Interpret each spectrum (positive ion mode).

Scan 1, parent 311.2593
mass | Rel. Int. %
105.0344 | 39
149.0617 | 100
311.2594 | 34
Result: Best ion formula, uncertain: C19H35O3+. Another ion of the same compound would help confirm this. Much of the strong signal is not assigned to this ion. Retention time: 7.7 min.

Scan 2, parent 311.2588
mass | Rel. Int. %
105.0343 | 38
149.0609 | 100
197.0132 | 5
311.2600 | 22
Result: Best ion formula, uncertain: C19H35O3+. Another ion of the same compound would help confirm this. Retention time: 7.7 min.

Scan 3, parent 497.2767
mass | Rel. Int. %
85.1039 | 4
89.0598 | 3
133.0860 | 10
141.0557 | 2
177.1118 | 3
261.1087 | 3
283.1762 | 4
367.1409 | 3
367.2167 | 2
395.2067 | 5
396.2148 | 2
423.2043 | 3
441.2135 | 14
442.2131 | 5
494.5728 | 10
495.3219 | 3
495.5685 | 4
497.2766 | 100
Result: Best ion formula, uncertain: C24H42NaO9+. This scan alone may not settle the call. Estimated probability 0.70. Retention time: 7.7 min.
Annotated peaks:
  m/z 497.2766 precursor
  m/z 441.2135 C20H34NaO9+ (loss of C4H8)
  m/z 423.2043 C20H32NaO8+ (loss of C4H10O)
  m/z 367.1409 C16H24NaO8+
  m/z 283.1762 C12H27O7+
  m/z 261.1087 C13H18NaO4+
  m/z 177.1118 C8H17O4+
  m/z 141.0557 C7H9O3+
  m/z 133.0860 C6H13O3+
  m/z 89.0598 C4H9O2+

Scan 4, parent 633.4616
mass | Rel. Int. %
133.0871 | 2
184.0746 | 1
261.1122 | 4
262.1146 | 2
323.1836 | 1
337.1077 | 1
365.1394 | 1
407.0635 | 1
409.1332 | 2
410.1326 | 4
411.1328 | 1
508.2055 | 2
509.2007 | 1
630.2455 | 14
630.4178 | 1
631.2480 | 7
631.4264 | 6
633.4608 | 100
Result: Best ion formula, uncertain: C32H66NaO10+. Another ion of the same compound would help confirm this. Retention time: 7.8 min.

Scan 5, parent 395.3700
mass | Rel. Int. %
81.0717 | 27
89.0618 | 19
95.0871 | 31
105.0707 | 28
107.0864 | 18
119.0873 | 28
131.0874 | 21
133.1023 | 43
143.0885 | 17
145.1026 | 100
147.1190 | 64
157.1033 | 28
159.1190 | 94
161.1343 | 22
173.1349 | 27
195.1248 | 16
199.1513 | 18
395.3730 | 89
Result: C29H47+; most likely C29H50O2 as [M+H-2H2O]+. No structure assigned. Estimated probability 0.89. Retention time: 7.8 min.
Annotated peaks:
  m/z 161.1343 C12H17+
  m/z 157.1033 C12H13+
  m/z 145.1026 C11H13+
  m/z 133.1023 C10H13+
  m/z 131.0874 C10H11+
  m/z 119.0873 C9H11+
  m/z 107.0864 C8H11+
  m/z 105.0707 C8H9+
  m/z 95.0871 C7H11+
  m/z 81.0717 C6H9+

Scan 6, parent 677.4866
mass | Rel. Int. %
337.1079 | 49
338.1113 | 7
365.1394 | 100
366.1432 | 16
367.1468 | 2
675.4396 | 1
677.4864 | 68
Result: Best ion formula, uncertain: C34H70NaO11+. Another ion of the same compound would help confirm this. Retention time: 7.9 min.

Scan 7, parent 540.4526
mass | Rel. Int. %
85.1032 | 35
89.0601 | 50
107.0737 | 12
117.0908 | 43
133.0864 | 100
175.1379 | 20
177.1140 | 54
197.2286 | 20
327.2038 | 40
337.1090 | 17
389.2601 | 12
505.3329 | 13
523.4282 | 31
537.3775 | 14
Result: [M+NH4]+ of C28H58O8; a weak lead is CCCCCCCCCCCCCCOCCOCCOCCOCCOCCOCCOCCO or something close to it. This scan alone may not settle the call. Estimated probability 0.58. Retention time: 7.9 min.
Annotated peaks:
  m/z 327.2038 C14H31O8+
  m/z 197.2286 C14H29+
  m/z 117.0908 C6H13O2+
  m/z 85.1032 C6H13+
Structure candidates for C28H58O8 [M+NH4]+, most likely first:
  CCCCCCCCCCCCCCOCCOCCOCCOCCOCCOCCOCCO, p=58%
  not listed, p=42%

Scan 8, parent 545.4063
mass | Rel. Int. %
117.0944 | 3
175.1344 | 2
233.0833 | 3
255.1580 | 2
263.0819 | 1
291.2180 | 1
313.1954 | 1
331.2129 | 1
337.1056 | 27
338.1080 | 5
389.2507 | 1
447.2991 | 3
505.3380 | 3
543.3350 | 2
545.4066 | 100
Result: Best ion formula, uncertain: C28H58NaO8+. Another ion of the same compound would help confirm this. Retention time: 7.9 min.

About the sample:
Sample origin: Homo sapiens
Instrument: maXis
Preparation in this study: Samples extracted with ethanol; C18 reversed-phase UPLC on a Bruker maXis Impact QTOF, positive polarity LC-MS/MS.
Material: oral cavity swab
Clinical group: healthy late preterm infant
Method: C18 RP-UPLC maXis Impact positive mode
Keywords: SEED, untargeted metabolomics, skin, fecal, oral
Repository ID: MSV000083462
